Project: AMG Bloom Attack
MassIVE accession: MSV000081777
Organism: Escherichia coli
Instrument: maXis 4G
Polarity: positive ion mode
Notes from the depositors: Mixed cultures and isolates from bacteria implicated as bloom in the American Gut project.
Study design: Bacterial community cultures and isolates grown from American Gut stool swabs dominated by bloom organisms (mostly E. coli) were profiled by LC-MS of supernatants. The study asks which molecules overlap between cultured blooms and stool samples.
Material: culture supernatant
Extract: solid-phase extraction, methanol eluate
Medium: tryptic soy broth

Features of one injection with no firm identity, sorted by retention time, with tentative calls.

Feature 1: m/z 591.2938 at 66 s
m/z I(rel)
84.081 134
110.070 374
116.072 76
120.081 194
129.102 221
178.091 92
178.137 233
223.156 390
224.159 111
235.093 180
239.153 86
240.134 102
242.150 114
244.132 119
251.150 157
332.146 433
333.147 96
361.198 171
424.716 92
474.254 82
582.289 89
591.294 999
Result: By mass alone: 120.081 C8H10N+, 84.081 C5H10N+. No formula scored well. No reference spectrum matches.

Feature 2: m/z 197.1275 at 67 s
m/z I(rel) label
83.062 88
84.044 183 C4H6NO+
84.081 201 C5H10N+
86.094 242
95.058 137
110.070 314
111.074 107
112.112 589 C7H14N+
113.115 105
116.070 683 C5H10NO2+
120.085 180
125.089 205
129.066 213 C5H9N2O2+
129.099 240
136.085 168
141.140 80 C8H17N2+
153.066 92 C7H9N2O2+
154.072 78
164.084 148
166.078 80
169.133 160 C9H17N2O+
197.128 999 precursor
Result: Tentatively Fasoracetam, O=C1CCC(C(=O)N2CCCCC2)N1 (C10H16N2O2, [M+H]+). This scan alone may not settle the call. (p = 0.53).
Candidates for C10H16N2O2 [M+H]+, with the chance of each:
Fasoracetam, O=C1CCC(C(=O)N2CCCCC2)N1 (0.53)
other (0.47)

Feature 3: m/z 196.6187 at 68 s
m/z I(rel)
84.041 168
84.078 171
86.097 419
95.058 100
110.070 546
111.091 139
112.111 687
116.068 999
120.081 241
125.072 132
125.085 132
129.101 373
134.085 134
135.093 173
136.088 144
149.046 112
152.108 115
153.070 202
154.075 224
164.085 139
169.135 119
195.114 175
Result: No formula scored well. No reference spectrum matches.

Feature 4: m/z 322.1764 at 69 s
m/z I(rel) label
84.044 15
84.080 31
86.097 45 C5H12N+
98.055 20
110.071 19
120.080 999 C8H10N+
121.085 51
129.100 25
151.087 14
195.114 18
196.108 14
209.124 15
219.150 401 C13H19N2O+
220.153 62
223.108 399 C11H15N2O3+
224.111 81
225.107 15
228.164 15
247.144 161 C14H19N2O2+
248.156 29
250.052 14
320.186 17
Result: [M+H]+ of C16H23N3O4; probably Val-Phe-Gly, CC(C)C(N)C(=O)NC(Cc1ccccc1)C(=O)NCC(=O)O or a near isomer. (p = 0.78).
Candidates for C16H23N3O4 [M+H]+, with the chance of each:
Val-Phe-Gly, CC(C)C(N)C(=O)NC(Cc1ccccc1)C(=O)NCC(=O)O (0.78)
other (0.22)

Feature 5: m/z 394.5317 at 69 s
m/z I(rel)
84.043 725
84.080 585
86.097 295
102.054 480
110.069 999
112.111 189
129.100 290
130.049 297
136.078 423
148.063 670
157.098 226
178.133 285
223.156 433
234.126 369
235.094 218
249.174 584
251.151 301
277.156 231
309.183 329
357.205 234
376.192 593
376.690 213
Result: By mass alone: 112.111 C7H14N+, 102.054 C4H8NO2+, 86.097 C5H12N+, 84.080 C5H10N+. No formula scored well. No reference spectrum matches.

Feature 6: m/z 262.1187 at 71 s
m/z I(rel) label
84.082 171 C5H10N+
86.096 357 C5H12N+
91.053 467 C7H7+
110.070 127 C5H8N3+
120.079 85 C8H10N+
130.065 209 C9H8N+
130.088 69
132.080 71 C9H10N+
142.067 78
146.058 189 C9H8NO+
147.094 81
157.074 66 C10H9N2+
157.134 203
175.087 406 C10H11N2O+
176.088 107
188.072 259 C11H10NO2+
203.082 476 C11H11N2O2+
226.153 77
244.168 447
245.092 999 C13H13N2O3+
245.169 112
246.096 159
Result: [M+H]+ of C13H15N3O3; a weak lead is Glycyl-tryptophan, NCC(=O)NC(Cc1c[nH]c2ccccc12)C(=O)O or something close to it. (p = 0.50).
Candidates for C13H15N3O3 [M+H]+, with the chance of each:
Glycyl-tryptophan, NCC(=O)NC(Cc1c[nH]c2ccccc12)C(=O)O (0.25)
Trp-gly, NC(Cc1c[nH]c2ccccc12)C(=O)NCC(=O)O (0.06)
other (0.69)

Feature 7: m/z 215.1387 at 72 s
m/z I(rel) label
84.083 92
86.094 363
112.088 78
114.087 140
117.059 83
120.084 113
137.060 162 C8H9O2+
141.102 127 C7H13N2O+
143.118 102 C7H15N2O+
146.049 102
147.116 110
152.046 78
154.087 83 C8H12NO2+
167.139 89
169.134 999 C9H17N2O+
184.123 129
187.145 283 C9H19N2O2+
188.063 83
191.098 116
194.112 92
197.127 910 C10H17N2O2+
215.137 811 precursor
Result: Likely formula C10H18N2O3 ([M+H]+, ion C10H19N2O3+). (p = 0.71).
Candidates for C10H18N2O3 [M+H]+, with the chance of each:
CC(C)CC1NC(=O)C(C(C)O)NC1=O (0.23)
3-butan-2-yl-6-(1-hydroxyethyl)piperazine-2,5-dione, CCC(C)C1NC(=O)C(C(C)O)NC1=O (in silico) (0.08)
other (0.69)

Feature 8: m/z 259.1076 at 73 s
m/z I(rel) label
84.043 234 C4H6NO+
86.095 280
87.104 69
91.053 139 C7H7+
110.072 127
118.064 106 C8H8N+
120.079 999 C8H10N+
121.084 130
125.067 69
129.102 110
132.080 100 C9H10N+
146.061 119 C9H8NO+
156.075 114
170.058 85 C11H8NO+
175.087 158 C10H11N2O+
188.073 166
197.126 115
203.084 121
231.112 267 C13H15N2O2+
245.091 255 C13H13N2O3+
253.169 76
259.110 125 precursor
Result: Tentative composition C14H15N2O3+. (p = 0.64)

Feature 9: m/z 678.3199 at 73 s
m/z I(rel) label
120.080 68 C8H10N+
147.077 107 C5H11N2O3+
165.076 73
190.061 297 C9H8N3O2+
193.075 55 C13H9N2+
217.072 106
218.061 45
235.083 584
236.086 50
244.128 326
245.132 72
294.121 96
304.107 233
305.100 44
322.118 288
389.194 49
407.211 58
417.185 161
435.197 240
436.208 42
437.211 50
678.320 999 precursor
Result: Tentative composition C29H44N9O10+. (p = 0.84)

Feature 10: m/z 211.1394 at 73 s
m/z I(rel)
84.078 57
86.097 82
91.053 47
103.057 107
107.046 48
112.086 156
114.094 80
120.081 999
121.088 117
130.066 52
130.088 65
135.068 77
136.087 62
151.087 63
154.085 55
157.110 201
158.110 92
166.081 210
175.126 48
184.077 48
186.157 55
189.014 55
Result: Losses from the precursor: C2H7N to 166.081. No formula scored well. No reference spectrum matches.

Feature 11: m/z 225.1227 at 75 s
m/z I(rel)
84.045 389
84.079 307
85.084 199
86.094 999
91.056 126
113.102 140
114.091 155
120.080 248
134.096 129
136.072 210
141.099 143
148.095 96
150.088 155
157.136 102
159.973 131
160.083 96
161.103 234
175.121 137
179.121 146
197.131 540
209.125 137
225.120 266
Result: Ion formula C11H17N2O3+; adduct and structure open. This scan alone may not settle the call.

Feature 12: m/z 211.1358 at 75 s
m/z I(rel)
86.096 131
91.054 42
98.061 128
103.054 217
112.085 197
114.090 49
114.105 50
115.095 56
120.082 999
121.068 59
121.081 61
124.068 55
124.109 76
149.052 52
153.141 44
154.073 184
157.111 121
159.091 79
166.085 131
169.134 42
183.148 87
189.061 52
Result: No formula scored well. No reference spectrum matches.

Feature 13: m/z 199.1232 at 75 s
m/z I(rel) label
80.060 29
84.045 56
86.052 33
91.052 43 C7H7+
103.052 36
105.069 999 C8H9+
106.073 71
106.992 30
113.061 29
120.081 31
125.069 34
153.046 90
153.066 93
163.113 43
167.045 37
176.016 36
176.060 77
176.974 51
185.027 35
194.076 49
196.075 55
199.123 546 precursor
Result: Likely formula C13H14N2 ([M+H]+, ion C13H15N2+). (p = 0.72)

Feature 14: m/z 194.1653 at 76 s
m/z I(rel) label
84.079 26
86.093 18
107.063 12
112.111 36
116.066 15
121.075 97 C7H9N2+
122.083 153
123.090 45 C7H11N2+
135.091 89 C8H11N2+
136.095 37
139.086 56
147.092 20
149.102 11
165.106 18
175.121 12
177.106 75
177.139 999 C11H17N2+
178.139 95
194.166 795 precursor
Result: Likely formula C11H19N3 ([M+H]+, ion C11H20N3+). (p = 0.87)

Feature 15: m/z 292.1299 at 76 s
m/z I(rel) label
84.080 181 C5H10N+
86.095 103 C5H12N+
110.069 141
115.050 130 C4H7N2O2+
118.066 116 C8H8N+
120.079 454 C8H10N+
129.100 100 C6H13N2O+
130.066 236 C9H8N+
132.084 166
144.080 180 C10H10N+
146.060 430 C9H8NO+
159.094 248
170.062 121
175.113 98
187.096 106 C9H15O4+
188.071 999 C11H10NO2+
191.119 233 C11H15N2O+
205.098 643 C11H13N2O2+
206.106 153
246.121 168 C13H16N3O2+
270.191 110
292.129 284 precursor
Result: [M+H]+ of C14H17N3O4; probably NC(CO)C(=O)NC(Cc1c[nH]c2ccccc12)C(=O)O or a near isomer. (p = 0.71).
Candidates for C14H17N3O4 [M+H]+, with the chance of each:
NC(CO)C(=O)NC(Cc1c[nH]c2ccccc12)C(=O)O (0.71)
NC(COC(=O)C(N)Cc1c[nH]c2ccccc12)C(=O)O (0.04)
other (0.25)

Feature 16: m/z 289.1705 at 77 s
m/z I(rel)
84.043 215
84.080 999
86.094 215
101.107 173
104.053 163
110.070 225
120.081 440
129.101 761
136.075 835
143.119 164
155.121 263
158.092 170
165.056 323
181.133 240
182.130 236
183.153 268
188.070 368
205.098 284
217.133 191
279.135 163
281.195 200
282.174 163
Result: By mass alone: 120.081 C8H10N+, 101.107 C5H13N2+, 84.080 C5H10N+. No formula scored well. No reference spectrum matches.

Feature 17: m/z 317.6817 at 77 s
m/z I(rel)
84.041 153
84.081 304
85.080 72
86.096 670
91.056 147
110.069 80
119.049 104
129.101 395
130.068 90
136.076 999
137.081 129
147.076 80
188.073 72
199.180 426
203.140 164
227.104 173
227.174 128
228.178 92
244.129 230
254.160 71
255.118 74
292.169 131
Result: By mass alone: 86.096 C5H12N+, 84.081 C5H10N+. No formula scored well. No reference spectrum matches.

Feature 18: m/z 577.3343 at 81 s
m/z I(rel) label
84.081 162 C5H10N+
101.106 23 C5H13N2+
120.081 30 C8H10N+
129.102 108 C6H13N2O+
155.117 27 C8H15N2O+
182.129 21 C9H16N3O+
183.150 73 C10H19N2O+
200.138 23 C9H18N3O2+
217.135 50 C13H17N2O+
245.127 61 C14H17N2O2+
271.213 25
279.134 295
280.138 39
281.197 53
282.183 33
299.208 378
300.211 53
331.161 56 C13H23N4O6+
378.201 62
428.213 61
575.282 126
577.334 999 precursor
Result: Likely formula C28H44N6O7 ([M+H]+, ion C28H45N6O7+). (p = 0.80)

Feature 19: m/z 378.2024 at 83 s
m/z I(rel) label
84.081 14
86.097 24
91.054 21
99.054 16
110.070 22
116.070 681 C5H10NO2+
117.072 34
118.068 17
119.050 37
120.080 18
129.100 15
136.075 999 C8H10NO+
137.077 102
173.089 36
215.143 18
230.124 24
235.145 879 C13H19N2O2+
236.150 83
237.152 17
263.139 242 C14H19N2O3+
264.145 48
279.135 46 C14H19N2O4+
Result: [M+H]+ of C19H27N3O5; a weak lead is Tyr-Val-Pro, CC(C)C(NC(=O)C(N)Cc1ccc(O)cc1)C(=O)N1CCCC1C(=O)O or something close to it. (p = 0.52).
Candidates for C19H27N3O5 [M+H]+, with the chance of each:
Val-Tyr-Pro, CC(C)C(N)C(=O)NC(Cc1ccc(O)cc1)C(=O)N1CCCC1C(=O)O (0.27)
Tyr-Val-Pro, CC(C)C(NC(=O)C(N)Cc1ccc(O)cc1)C(=O)N1CCCC1C(=O)O (0.20)
other (0.53)

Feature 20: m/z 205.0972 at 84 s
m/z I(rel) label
91.052 96
101.034 41 C3H5N2O2+
103.056 105
110.072 24
114.040 73
117.054 54
120.081 999 C8H10N+
121.087 70
121.118 25
127.035 22
128.099 26
131.047 52
132.079 180 C9H10N+
148.075 98 C9H10NO+
151.094 25
158.111 25
159.090 50 C10H11N2+
177.102 165 C10H13N2O+
178.103 41
187.136 24
188.072 202 C11H10NO2+
205.097 763 precursor
Result: [M+H]+ of C11H12N2O2; a weak lead is O=C1CNC(=O)C(Cc2ccccc2)N1 or something close to it. (p = 0.54).
Candidates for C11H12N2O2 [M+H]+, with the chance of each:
O=C1CNC(=O)C(Cc2ccccc2)N1 (0.54)
other (0.46)

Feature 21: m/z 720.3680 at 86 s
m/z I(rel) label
84.079 39 C5H10N+
86.095 46 C5H12N+
110.070 172 C5H8N3+
129.102 183 C6H13N2O+
130.106 43
156.076 46 C6H10N3O2+
176.118 70 C10H14N3+
226.119 76 C10H16N3O3+
234.114 53 C13H16NO3+
235.117 92
261.125 78
337.149 43
428.216 41
440.250 58
447.200 48
450.233 57
577.307 91
587.309 166
587.808 128
588.308 62
605.310 102
720.368 999 precursor
Result: Likely formula C32H49N9O10 ([M+H]+, ion C32H50N9O10+). This scan alone may not settle the call. (p = 0.79)

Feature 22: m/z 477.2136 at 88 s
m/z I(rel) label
86.096 12
110.069 17
120.080 16
130.065 28
136.077 18
143.072 87
144.080 999 C10H10N+
145.082 119
146.059 15
156.077 16
171.092 24
173.109 18
188.073 27
217.098 786 C12H13N2O2+
218.101 99
229.155 48 C11H21N2O3+
230.112 26
249.087 17
261.120 21
263.128 11
283.107 32
361.191 13
Result: Tentative composition C26H29N4O5+. (p = 0.67)
